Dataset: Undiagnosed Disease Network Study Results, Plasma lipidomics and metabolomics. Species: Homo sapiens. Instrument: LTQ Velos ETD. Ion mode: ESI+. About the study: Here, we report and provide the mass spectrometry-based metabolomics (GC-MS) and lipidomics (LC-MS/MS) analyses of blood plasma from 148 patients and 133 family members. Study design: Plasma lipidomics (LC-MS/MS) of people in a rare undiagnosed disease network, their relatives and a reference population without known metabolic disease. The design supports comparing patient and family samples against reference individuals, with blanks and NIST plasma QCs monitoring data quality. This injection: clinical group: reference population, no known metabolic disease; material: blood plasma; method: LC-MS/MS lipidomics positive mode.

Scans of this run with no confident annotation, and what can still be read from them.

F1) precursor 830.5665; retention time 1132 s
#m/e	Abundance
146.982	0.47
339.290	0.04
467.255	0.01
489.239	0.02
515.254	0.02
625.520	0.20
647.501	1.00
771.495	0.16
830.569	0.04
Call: C46H82NNaO8P+; most likely C46H82NO8P as [M+Na]+. No structure assigned. Likely class: Glycerophospholipids. Estimated probability 0.78.
Peak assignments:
  146.982 C2H5NaO4P+
  771.495 C43H73NaO8P+
  830.569 precursor

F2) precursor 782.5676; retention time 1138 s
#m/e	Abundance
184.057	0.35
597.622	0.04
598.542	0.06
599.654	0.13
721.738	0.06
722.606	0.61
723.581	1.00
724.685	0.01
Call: Best ion formula, uncertain: C44H81NO8P+.

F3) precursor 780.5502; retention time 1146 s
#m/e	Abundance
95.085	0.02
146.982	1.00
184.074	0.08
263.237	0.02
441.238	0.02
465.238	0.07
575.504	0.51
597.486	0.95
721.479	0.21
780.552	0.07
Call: C42H80NNaO8P+; most likely C42H80NO8P as [M+Na]+. No structure assigned. Likely class: Glycerophospholipids. Estimated probability 0.83.
Peak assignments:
  146.982 C2H5NaO4P+
  465.238 C23H39NaO6P+
  575.504 C37H67O4+
  721.479 C39H71NaO8P+
  780.552 precursor

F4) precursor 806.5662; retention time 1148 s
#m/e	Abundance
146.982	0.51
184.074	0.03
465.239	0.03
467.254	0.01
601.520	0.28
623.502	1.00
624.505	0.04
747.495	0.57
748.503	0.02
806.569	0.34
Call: Best ion formula, uncertain: C44H82NNaO8P+. Likely class: Glycerophospholipids. Estimated probability 0.74.
Peak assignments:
  146.982 C2H5NaO4P+
  601.520 C39H69O4+
  747.495 C41H73NaO8P+
  806.569 precursor

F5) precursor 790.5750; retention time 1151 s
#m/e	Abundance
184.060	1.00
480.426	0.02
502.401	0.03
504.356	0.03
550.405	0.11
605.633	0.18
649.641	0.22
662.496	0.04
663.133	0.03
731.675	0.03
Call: Probably PC O-38:7, C46H80NO7P, as [M+H]+. This scan alone may not settle the call. Estimated probability 0.76.
Peak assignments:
  184.060 C8H10NO4+

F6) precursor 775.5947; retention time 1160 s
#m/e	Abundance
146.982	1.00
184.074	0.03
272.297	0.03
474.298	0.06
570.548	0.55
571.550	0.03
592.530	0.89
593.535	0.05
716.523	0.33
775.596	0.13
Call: Best ion formula, uncertain: C42H84N2O8P+. Likely class: Glycerophospholipids. This scan alone may not settle the call. Estimated probability 0.80.
Peak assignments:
  474.298 C24H45NO6P+
  592.530 C37H70NO4+
  716.523 C39H75NO8P+
  775.596 precursor

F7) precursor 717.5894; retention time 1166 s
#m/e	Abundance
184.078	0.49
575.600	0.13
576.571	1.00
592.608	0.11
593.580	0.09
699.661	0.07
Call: Best ion formula, uncertain: C40H82N2O6P+. Likely class: Sphingolipids. Estimated probability 0.88.
Peak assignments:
  576.571 C38H74NO2+

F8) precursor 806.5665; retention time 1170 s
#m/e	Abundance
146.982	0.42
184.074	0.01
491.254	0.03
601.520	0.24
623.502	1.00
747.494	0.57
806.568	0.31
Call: Probably PC 36:3, C44H82NO8P, as [M+Na]+. Estimated probability 0.83.
Peak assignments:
  146.982 C2H5NaO4P+
  601.520 C39H69O4+
  747.494 C41H73NaO8P+
  806.568 precursor

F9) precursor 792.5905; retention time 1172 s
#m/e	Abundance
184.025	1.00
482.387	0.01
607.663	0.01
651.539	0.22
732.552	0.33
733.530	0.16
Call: The ion is C46H83NO7P+. This scan alone may not settle the call.

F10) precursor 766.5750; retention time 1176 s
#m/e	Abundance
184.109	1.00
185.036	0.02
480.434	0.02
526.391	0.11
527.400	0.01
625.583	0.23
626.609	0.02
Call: Best ion formula, uncertain: C44H81NO7P+. This scan alone may not settle the call. Estimated probability 0.75.

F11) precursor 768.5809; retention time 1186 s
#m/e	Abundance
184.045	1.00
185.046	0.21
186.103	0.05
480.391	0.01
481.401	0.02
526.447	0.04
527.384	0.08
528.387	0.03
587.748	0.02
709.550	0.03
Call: Best ion formula, uncertain: C44H81NO7P+. What was isolated is the M+2 isotope of that ion.

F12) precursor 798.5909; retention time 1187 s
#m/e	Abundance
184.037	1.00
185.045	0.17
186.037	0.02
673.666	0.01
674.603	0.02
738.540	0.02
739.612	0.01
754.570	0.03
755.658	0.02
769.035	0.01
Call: A weak lead: PE 40:4, C45H82NO8P, [M+H]+. What was isolated is the M+2 isotope of that ion. Estimated probability 0.53.

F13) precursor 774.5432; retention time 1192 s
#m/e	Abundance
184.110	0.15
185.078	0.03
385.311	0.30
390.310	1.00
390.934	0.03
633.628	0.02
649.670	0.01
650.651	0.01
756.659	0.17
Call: The ion is C45H77NO7P+. This scan alone may not settle the call.

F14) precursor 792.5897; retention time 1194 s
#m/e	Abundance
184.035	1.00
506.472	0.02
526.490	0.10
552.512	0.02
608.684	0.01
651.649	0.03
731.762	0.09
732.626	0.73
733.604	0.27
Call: Best ion formula, uncertain: C46H83NO7P+. This scan alone may not settle the call.

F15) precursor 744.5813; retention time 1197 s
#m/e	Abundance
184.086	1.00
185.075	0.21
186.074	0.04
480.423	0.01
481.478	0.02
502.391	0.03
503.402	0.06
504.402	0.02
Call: Best ion formula, uncertain: C42H81NO7P+. What was isolated is the M+2 isotope of that ion. Estimated probability 0.51.

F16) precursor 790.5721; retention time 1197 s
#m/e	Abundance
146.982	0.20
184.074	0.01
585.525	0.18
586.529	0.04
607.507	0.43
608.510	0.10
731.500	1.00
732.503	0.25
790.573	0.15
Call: C44H82NNaO7P+; most likely C44H82NO7P as [M+Na]+. No structure assigned. Likely class: Glycerophospholipids. Estimated probability 0.73.
Peak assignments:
  146.982 C2H5NaO4P+
  585.525 C39H69O3+
  731.500 C41H73NaO7P+
  790.573 precursor

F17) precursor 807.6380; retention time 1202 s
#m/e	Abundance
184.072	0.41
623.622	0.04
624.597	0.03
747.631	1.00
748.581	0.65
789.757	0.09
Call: Probably SM 42:5;O2, C47H87N2O6P, as [M+H]+.

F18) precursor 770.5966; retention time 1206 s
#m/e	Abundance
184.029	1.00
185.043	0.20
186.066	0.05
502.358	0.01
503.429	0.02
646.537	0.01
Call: Best ion formula, uncertain: C44H83NO7P+. What was isolated is the M+2 isotope of that ion. Estimated probability 0.56.

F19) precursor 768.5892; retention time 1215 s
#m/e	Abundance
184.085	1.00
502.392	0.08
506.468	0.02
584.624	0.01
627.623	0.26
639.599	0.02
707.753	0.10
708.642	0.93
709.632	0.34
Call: Best ion formula, uncertain: C44H83NO7P+. This scan alone may not settle the call.

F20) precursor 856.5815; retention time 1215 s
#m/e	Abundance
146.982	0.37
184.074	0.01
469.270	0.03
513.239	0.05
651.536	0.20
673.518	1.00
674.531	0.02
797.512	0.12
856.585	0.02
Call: A weak lead: PC 40:6, C48H84NO8P, [M+Na]+. Estimated probability 0.61.
Peak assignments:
  146.982 C2H5NaO4P+
  513.239 C27H39NaO6P+
  651.536 C43H71O4+
  797.512 C45H75NaO8P+
  856.585 precursor

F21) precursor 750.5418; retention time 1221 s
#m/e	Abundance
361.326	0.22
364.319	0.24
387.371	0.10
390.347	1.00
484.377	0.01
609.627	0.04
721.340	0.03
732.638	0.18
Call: The ion is C43H77NO7P+. This scan alone may not settle the call.

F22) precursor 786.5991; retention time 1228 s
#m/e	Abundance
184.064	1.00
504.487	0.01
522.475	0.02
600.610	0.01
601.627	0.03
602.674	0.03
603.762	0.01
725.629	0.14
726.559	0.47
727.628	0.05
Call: Best ion formula, uncertain: C44H85NO8P+.

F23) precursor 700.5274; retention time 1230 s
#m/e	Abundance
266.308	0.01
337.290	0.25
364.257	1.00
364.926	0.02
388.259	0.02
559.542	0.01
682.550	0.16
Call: Best ion formula, uncertain: C39H75NO7P+. This scan alone may not settle the call.

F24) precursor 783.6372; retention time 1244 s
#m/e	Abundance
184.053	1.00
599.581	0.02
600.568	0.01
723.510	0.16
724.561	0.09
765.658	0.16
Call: Probably SM 40:3;O2, C45H87N2O6P, as [M+H]+. This scan alone may not settle the call. Estimated probability 0.80.
Peak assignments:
  724.561 C42H79NO6P+

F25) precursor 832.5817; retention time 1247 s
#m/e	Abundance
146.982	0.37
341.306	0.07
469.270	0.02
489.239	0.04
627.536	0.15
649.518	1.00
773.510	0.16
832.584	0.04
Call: A weak lead: PC 38:4, C46H84NO8P, [M+Na]+. Estimated probability 0.50.
Peak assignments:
  146.982 C2H5NaO4P+
  341.306 C21H41O3+
  489.239 C25H39NaO6P+
  627.536 C41H71O4+
  773.510 C43H75NaO8P+
  832.584 precursor

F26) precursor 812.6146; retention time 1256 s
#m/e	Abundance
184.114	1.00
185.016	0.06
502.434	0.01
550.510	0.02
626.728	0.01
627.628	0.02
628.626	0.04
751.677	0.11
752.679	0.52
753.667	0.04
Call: The ion is C46H87NO8P+. This scan alone may not settle the call.

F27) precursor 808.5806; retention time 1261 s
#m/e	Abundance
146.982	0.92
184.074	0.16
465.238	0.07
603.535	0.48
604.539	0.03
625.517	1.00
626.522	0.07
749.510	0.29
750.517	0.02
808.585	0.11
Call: The ion is C44H84NNaO8P+. Likely class: Glycerophospholipids. Estimated probability 0.95.
Peak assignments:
  146.982 C2H5NaO4P+
  465.238 C23H39NaO6P+
  749.510 C41H75NaO8P+
  808.585 precursor

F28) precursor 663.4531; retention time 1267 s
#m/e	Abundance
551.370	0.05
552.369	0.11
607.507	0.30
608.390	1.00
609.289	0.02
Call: The ion is C42H64O4P+. This scan alone may not settle the call. Some main peaks are unassigned, so the spectrum may be mixed.

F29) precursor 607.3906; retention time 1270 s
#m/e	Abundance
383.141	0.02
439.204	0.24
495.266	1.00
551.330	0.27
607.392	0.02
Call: C38H56O4P+; most likely C38H55O4P as [M+H]+. No structure assigned. Likely class: Organic phosphoric acids and derivatives. Estimated probability 0.88.
Chance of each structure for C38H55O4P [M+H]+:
  CC(C)(C)c1ccc(OP(=O)(Oc2ccc(C(C)(C)C)cc2C(C)(C)C)Oc2ccc(C(C)(C)C)cc2C(C)(C)C)cc1 (in silico) (0.16)
  (2-tert-butylphenyl) bis(2,4-ditert-butylphenyl) phosphate, CC(C)(C)c1ccc(OP(=O)(Oc2ccccc2C(C)(C)C)Oc2ccc(C(C)(C)C)cc2C(C)(C)C)c(C(C)(C)C)c1 (0.04)
  none of these (0.80)
Peak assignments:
  439.204 C26H32O4P+
  495.266 C30H40O4P+
  551.330 C34H48O4P+
  607.392 precursor

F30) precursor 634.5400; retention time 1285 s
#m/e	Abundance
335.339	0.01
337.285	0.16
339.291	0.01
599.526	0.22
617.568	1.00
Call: Reads as inorganic or metal-containing ion. Estimated probability 0.65.
